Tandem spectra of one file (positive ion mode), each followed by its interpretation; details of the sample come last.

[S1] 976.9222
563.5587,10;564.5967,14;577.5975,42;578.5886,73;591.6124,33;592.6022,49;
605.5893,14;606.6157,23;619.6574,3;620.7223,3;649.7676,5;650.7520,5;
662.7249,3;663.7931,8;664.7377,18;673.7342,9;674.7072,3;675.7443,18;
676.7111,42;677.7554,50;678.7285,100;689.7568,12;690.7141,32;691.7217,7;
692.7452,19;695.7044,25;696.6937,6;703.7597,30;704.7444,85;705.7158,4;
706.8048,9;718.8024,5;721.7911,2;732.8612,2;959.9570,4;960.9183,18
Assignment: Ion formula probably C62H122NO6+. It comes off at 4446 s.

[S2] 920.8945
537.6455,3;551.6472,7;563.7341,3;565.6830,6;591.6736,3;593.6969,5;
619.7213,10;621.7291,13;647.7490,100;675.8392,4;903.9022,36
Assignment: Ion formula probably C59H118NO5+. A better scan would help confirm this. It comes off at 4447 s.

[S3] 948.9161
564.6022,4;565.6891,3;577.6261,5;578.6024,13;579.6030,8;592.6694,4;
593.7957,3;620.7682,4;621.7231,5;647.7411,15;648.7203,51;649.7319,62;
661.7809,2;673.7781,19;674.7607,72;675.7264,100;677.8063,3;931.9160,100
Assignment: Ion formula probably C61H120NO5+. What was isolated is the M+2 isotope of that ion. It comes off at 4448 s.

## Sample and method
Sample origin: Homo sapiens
Instrument: LTQ Orbitrap Velos
Preparation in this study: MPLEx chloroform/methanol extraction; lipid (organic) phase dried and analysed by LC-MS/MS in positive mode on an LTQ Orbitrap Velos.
Run details: treatment: MERS-CoV delta35 mutant infection; method: lipidomics, positive mode; material: Calu-3 2B4 cells; time: 3 hours
Data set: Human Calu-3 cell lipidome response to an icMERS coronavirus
